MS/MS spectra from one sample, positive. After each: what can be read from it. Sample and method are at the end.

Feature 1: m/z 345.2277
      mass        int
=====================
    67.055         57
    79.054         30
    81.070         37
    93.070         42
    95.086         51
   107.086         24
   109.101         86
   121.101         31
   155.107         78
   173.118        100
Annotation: Possibly a dimer of the ion at 173.118. Ranked ion formulas (unconfirmed): C18H33O6+ 0.86. If right, neutral C18H32O6, [M+H]+. Assuming C18H33O6+: fragments: 173.118 C9H17O3+, 155.107 C9H15O2+, 109.101 C8H13+, 107.086 C8H11+, 95.086 C7H11+, 93.070 C7H9+, 81.070 C6H9+, 79.054 C6H7+, 67.055 C5H7+. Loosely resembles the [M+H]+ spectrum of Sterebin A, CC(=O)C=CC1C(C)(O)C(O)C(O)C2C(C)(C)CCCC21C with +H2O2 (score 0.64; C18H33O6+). tR 521 s.

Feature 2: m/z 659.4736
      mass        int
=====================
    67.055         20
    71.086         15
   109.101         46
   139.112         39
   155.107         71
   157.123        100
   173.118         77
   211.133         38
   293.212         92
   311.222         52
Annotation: Ranked ion formulas (unconfirmed): C36H67O10+ 0.83. If right, neutral C36H66O10, [M+H]+. Assuming C36H67O10+: assigned ions: 311.222 C18H31O4+, 293.212 C18H29O3+, 211.133 C12H19O3+, 173.118 C9H17O3+, 157.123 C9H17O2+, 155.107 C9H15O2+, 139.112 C9H15O+, 109.101 C8H13+, 71.086 C5H11+, 67.055 C5H7+. tR 522 s.

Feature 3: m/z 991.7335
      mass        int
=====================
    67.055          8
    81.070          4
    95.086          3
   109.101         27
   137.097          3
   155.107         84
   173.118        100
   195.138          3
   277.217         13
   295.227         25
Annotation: By mass alone: 173.118 C9H17O3+, 155.107 C9H15O2+, 109.101 C8H13+, 67.055 C5H7+. tR 521 s.

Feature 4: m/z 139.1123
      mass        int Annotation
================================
    55.055         19 C4H7+ loss of C5H8O
    69.070         14 C5H9+ loss of C4H6O
    79.055         28 C6H7+ loss of C3H8O
    81.070         11 C6H9+ loss of C3H6O
    83.049        100 C5H7O+ loss of C4H8
    93.070         33 C7H9+ loss of C2H6O
    95.086         18 C7H11+ loss of C2H4O
    97.065         26 C6H9O+ loss of C3H6
   121.101         14
   139.112         97 C9H15O+ precursor
Annotation: C9H15O+; most likely C9H14O as [M+H]+. No structure assigned. Confidence 0.82. tR 525 s.
Possible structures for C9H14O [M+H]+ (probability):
2,4-Nonadienal, CCCCC=CC=CC=O (0.42)
2-pentylfuran, CCCCCc1ccco1 (0.09)
none of these (0.49)

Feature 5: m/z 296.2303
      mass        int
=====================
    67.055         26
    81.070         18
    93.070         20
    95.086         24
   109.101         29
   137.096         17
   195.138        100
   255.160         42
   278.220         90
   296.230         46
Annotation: C18H31O3+; most likely C18H30O3 as [M+H]+. No structure assigned. The selected precursor is its M+1 isotope peak. Confidence 0.89. tR 529 s.

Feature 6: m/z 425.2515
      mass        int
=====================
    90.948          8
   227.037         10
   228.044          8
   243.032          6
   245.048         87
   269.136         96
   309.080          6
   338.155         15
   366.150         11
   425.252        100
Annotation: Ion formula probably C21H38NaO7+. tR 531 s.

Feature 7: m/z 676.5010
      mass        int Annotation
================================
    67.055         11    C5H7+
   109.101         29   C8H13+
   139.112         19  C9H15O+
   155.107         69 C9H15O2+
   157.123         72 C9H17O2+
   173.118        100 C9H17O3+
   277.216         10 C18H29O2+
   293.212         45 C18H29O3+
   295.228         14 C18H31O3+
   311.222         54 C18H31O4+
Annotation: Ion formula probably C36H70NO10+. Confidence 0.50. tR 526 s.

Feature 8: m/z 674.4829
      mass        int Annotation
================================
    71.086          9   C5H11+
    99.081          8  C6H11O+
   109.101         12   C8H13+
   139.112         29  C9H15O+
   155.107         21 C9H15O2+
   157.123        100 C9H17O2+
   173.117         31 C9H17O3+
   195.138          8 C12H19O2+
   293.211         61 C18H29O3+
   311.222         69 C18H31O4+
Annotation: Ion formula probably C36H68NO10+. Confidence 0.50. tR 525 s.

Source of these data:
Acquired on: Q Exactive
This injection: material: Tomato; extract: methanol-water 1:1; method: reverse phase C18, positive ESI, Q Exactive
Data set: Burger ingredients common human diet
Tags: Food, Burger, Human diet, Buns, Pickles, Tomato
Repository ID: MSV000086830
